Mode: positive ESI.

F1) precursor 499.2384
strong (>30%): 143.070 [C7H11O3+]
medium (5-30%): 261.133 [C12H21O6+] 185.081 [C9H13O4+] 167.070 [C9H11O3+] 161.081 [C7H13O4+] 144.074 113.060 [C6H9O2+] 111.044 [C6H7O2+] 101.060 [C5H9O2+] 97.028 [C5H5O2+] 91.888 87.044 [C4H7O2+] 85.028 [C4H5O2+] 59.050 [C3H7O+]
weak (<5%): 294.070 243.123 [C12H19O5+] 186.085 139.076 127.039 119.070 81.034 [C5H5O+]
Which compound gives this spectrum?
Likely formula C21H38O13 ([M+H]+, ion C21H39O13+). Confidence 0.86. It comes off at 2.0 min.

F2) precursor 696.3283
strong (>30%): 143.070 [C7H11O3+]
medium (5-30%): 203.092 [C9H15O5+] 185.081 [C9H13O4+] 161.081 [C7H13O4+] 144.074 113.060 [C6H9O2+] 101.060 [C5H9O2+] 97.028 [C5H5O2+] 87.044 [C4H7O2+] 85.028 [C4H5O2+] 59.050 [C3H7O+]
weak (<5%): 279.144 261.133 243.123 167.071 [C9H11O3+] 127.039 [C6H7O3+] 111.044 91.889 81.034 [C5H5O+] 57.034
Best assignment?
Tentative composition C27H54NO19+. Confidence 0.67. It comes off at 2.0 min.

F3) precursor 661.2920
strong (>30%): 143.070 [C7H11O3+] 97.028 [C5H5O2+] 85.028 [C4H5O2+]
medium (5-30%): 203.092 [C9H15O5+] 185.081 [C9H13O4+] 161.081 [C7H13O4+] 144.074 127.039 [C6H7O3+] 117.055 [C5H9O3+] 113.060 [C6H9O2+] 111.044 [C6H7O2+] 101.060 [C5H9O2+] 83.049 [C5H7O+] 81.034 [C5H5O+] 59.050 [C3H7O+]
weak (<5%): 474.904 446.958 267.095 261.869 222.158 221.103 181.882 176.935 173.081 [C8H13O4+] 146.021 122.980 109.028 107.064 99.044 [C5H7O2+] 87.044 69.034
Which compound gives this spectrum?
Likely formula C27H48O18 ([M+H]+, ion C27H49O18+). Confidence 0.79. It comes off at 2.0 min.

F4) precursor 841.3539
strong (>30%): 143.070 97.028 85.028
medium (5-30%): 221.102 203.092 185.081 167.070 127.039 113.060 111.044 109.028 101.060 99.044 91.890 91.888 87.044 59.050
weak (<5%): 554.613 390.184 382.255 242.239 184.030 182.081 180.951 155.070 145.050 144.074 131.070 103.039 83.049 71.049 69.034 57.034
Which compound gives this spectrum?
Fragments with one fitting formula: 143.070 C7H11O3+, 127.039 C6H7O3+, 113.060 C6H9O2+, 111.044 C6H7O2+, 109.028 C6H5O2+, 101.060 C5H9O2+, 99.044 C5H7O2+, 97.028 C5H5O2+, 87.044 C4H7O2+, 85.028 C4H5O2+, 59.050 C3H7O+. It comes off at 2.0 min.

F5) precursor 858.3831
strong (>30%): 143.070 [C7H11O3+] 97.028 [C5H5O2+] 85.028 [C4H5O2+]
medium (5-30%): 221.102 [C9H17O6+] 203.092 [C9H15O5+] 185.081 [C9H13O4+] 155.070 [C8H11O3+] 127.039 [C6H7O3+] 113.060 [C6H9O2+] 111.044 [C6H7O2+] 109.029 [C6H5O2+] 101.060 [C5H9O2+] 99.044 [C5H7O2+] 87.044 [C4H7O2+] 69.034 [C4H5O+]
weak (<5%): 828.041 615.184 562.217 404.445 398.681 371.992 246.102 210.858 186.084 156.090 144.074 131.070 [C6H11O3+] 127.076 [C7H11O2+] 125.112 113.098 91.888 85.083 83.049 [C5H7O+] 81.034 [C5H5O+] 73.894 59.049
What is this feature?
Tentative composition C33H64NO24+. Confidence 0.58. It comes off at 2.0 min.

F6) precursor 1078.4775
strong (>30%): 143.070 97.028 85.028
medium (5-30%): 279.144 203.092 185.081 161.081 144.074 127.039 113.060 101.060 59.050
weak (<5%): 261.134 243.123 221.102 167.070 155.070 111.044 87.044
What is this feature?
Fragments with one fitting formula: 143.070 C7H11O3+, 127.039 C6H7O3+, 113.060 C6H9O2+, 101.060 C5H9O2+, 97.028 C5H5O2+, 85.028 C4H5O2+, 59.050 C3H7O+. It comes off at 2.0 min.

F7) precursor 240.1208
strong (>30%): 240.121 [C10H19NNaO4+ precursor]
medium (5-30%): 223.061 222.113 222.077 218.985 207.204 205.086 195.066 194.082 181.086 [C10H13O3+ (loss of H6NNaO)] 167.070 [C9H11O3+ (loss of CH8NNaO)] 145.032 137.060 [C8H9O2+ (loss of C2H10NNaO2)] 124.076 [C7H10NO+ (loss of C3H9NaO3)] 116.101 91.890 89.060 [C4H9O2+ (loss of C6H10NNaO2)] 86.097 [C5H12N+ (loss of C5H7NaO4)] 84.081 [C5H10N+ (loss of C5H9NaO4)] 73.011 72.081 [C4H10N+ (loss of C6H9NaO4)] 70.065 [C4H8N+ (loss of C6H11NaO4)]
Best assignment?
Likely formula C10H19NO4 ([M+Na]+, ion C10H19NNaO4+). Another ion of the same compound would help confirm this. Confidence 0.77. It comes off at 2.0 min.

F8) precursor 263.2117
strong (>30%): 263.212 [C16H27N2O+ precursor]
medium (5-30%): 177.054 172.097 160.075 144.102 142.123 [C8H16NO+ (loss of C8H11N)] 130.050 122.096 [C8H12N+ (loss of C8H15NO)] 116.071 86.096 [C5H12N+ (loss of C11H15NO)] 86.060 [C4H8NO+ (loss of C12H19N)] 85.065 [C5H9O+ (loss of C11H18N2)] 72.081 [C4H10N+ (loss of C12H17NO)] 60.045 [C2H6NO+]
weak (<5%): 246.112 245.128 219.113 218.138 200.129 176.128 173.100 166.086 147.076 136.076 [C8H10NO+ (loss of C8H17N)] 130.086 129.066 121.101 [C9H13+ (loss of C7H14N2O)] 120.081 [C8H10N+ (loss of C8H17NO)] 91.054 [C7H7+ (loss of C9H20N2O)] 84.081 [C5H10N+ (loss of C11H17NO)] 84.044 [C4H6NO+ (loss of C12H21N)] 81.034 [C5H5O+ (loss of C11H22N2)] 80.050 [C5H6N+ (loss of C11H21NO)] 74.060 [C3H8NO+ (loss of C13H19N)] 70.065 [C4H8N+ (loss of C12H19NO)] 69.070 [C5H9+ (loss of C11H18N2O)]
What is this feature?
Tentative composition C16H27N2O+. Confidence 0.68. It comes off at 2.0 min.

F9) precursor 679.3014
strong (>30%): 143.070 [C7H11O3+]
medium (5-30%): 185.081 [C9H13O4+] 161.081 [C7H13O4+] 144.074 101.060 [C5H9O2+] 97.028 [C5H5O2+] 85.028 [C4H5O2+] 59.050 [C3H7O+]
weak (<5%): 203.092 [C9H15O5+] 167.070 127.039 [C6H7O3+] 117.091 113.060 [C6H9O2+] 111.044 99.044 87.044 [C4H7O2+] 81.034 [C5H5O+] 57.034
What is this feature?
Tentative composition C27H51O19+. Another ion of the same compound would help confirm this. Confidence 0.75. It comes off at 2.0 min.

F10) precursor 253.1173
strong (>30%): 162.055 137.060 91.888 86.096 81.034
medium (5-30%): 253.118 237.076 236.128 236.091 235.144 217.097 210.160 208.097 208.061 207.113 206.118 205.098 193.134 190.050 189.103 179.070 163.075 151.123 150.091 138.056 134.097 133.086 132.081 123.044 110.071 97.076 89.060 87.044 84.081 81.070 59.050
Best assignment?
Formula candidates: C12H17N2O4+ (score 0.67, explains 82%). Top candidate: [M+H]+ of C12H16N2O4. Under C12H17N2O4+: main product ions: 236.091 C12H14NO4+, 217.097 C12H13N2O2+, 208.097 C11H14NO3+, 208.061 C10H10NO4+, 207.113 C11H15N2O2+, 205.098 C11H13N2O2+, 190.050 C10H8NO3+, 189.103 C11H13N2O+, 179.070 C10H11O3+, 163.075 C10H11O2+, 162.055 C9H8NO2+, 151.123 C9H15N2+, 150.091 C9H12NO+, 138.056 C7H8NO2+, 137.060 C8H9O2+, 134.097 C9H12N+, 133.086 C6H13O3+, 132.081 C9H10N+, 123.044 C7H7O2+, 97.076 C5H9N2+, 89.060 C4H9O2+, 87.044 C4H7O2+, 86.096 C5H12N+, 84.081 C5H10N+, 81.070 C6H9+, 81.034 C5H5O+, 59.050 C3H7O+. Mass differences fit 2 H2O to 217.097, CH3NO to 208.097, C2H7N to 208.061, C3H9NO2 to 162.055. It comes off at 2.1 min.

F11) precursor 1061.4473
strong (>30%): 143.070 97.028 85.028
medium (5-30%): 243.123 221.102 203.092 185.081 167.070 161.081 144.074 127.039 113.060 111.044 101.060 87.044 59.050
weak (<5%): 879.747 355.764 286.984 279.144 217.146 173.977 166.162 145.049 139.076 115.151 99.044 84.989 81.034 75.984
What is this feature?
Fragments with one fitting formula: 143.070 C7H11O3+, 127.039 C6H7O3+, 113.060 C6H9O2+, 111.044 C6H7O2+, 101.060 C5H9O2+, 97.028 C5H5O2+, 87.044 C4H7O2+, 85.028 C4H5O2+, 59.050 C3H7O+. It comes off at 2.1 min.

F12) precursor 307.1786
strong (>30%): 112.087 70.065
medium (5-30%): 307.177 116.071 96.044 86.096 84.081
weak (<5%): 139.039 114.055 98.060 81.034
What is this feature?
Formula candidates: C12H27N4O3S+ (score 0.12, explains 82%). Fragments with one fitting formula: 116.071 C5H10NO2+, 112.087 C5H10N3+, 96.044 C5H6NO+, 86.096 C5H12N+, 84.081 C5H10N+, 70.065 C4H8N+. Possible markers: 70.065 (proline immonium). It comes off at 2.1 min.

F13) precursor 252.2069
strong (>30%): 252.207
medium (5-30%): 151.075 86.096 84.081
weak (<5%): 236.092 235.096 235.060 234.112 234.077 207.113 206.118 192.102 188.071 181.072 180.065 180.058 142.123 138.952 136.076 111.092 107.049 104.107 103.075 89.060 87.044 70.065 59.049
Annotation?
Fragments with one fitting formula: 142.123 C8H16NO+, 136.076 C8H10NO+, 111.092 C6H11N2+, 107.049 C7H7O+, 104.107 C5H14NO+, 86.096 C5H12N+, 84.081 C5H10N+, 70.065 C4H8N+, 59.049 C3H7O+. Possible markers: 136.076 (tyrosine immonium), 104.107 (choline), 86.096 (leucine or isoleucine immonium). It comes off at 2.1 min.

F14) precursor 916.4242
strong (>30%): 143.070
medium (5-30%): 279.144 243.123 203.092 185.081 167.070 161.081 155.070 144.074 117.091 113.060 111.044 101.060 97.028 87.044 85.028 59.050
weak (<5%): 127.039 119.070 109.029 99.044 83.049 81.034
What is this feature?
Fragments with one fitting formula: 155.070 C8H11O3+, 143.070 C7H11O3+, 117.091 C6H13O2+, 113.060 C6H9O2+, 111.044 C6H7O2+, 101.060 C5H9O2+, 97.028 C5H5O2+, 87.044 C4H7O2+, 85.028 C4H5O2+, 59.050 C3H7O+. It comes off at 2.1 min.

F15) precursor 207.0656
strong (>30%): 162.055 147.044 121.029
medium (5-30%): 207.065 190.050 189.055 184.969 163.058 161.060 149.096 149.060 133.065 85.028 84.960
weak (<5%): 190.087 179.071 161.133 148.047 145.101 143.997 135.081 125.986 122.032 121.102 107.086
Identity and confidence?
Ion formula C11H11O4+; adduct and structure open. It comes off at 2.2 min.

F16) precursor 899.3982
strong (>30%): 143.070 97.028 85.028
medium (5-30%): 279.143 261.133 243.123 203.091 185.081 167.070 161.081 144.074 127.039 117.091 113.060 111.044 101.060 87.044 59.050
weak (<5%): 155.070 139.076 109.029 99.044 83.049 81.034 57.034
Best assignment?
Fragments with one fitting formula: 161.081 C7H13O4+, 143.070 C7H11O3+, 127.039 C6H7O3+, 117.091 C6H13O2+, 113.060 C6H9O2+, 111.044 C6H7O2+, 101.060 C5H9O2+, 97.028 C5H5O2+, 87.044 C4H7O2+, 85.028 C4H5O2+, 59.050 C3H7O+. It comes off at 2.2 min.

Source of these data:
Organism: Homo sapiens
MS platform: Q Exactive
This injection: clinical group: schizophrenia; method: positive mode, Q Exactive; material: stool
Study: Schizophrenia and aging study
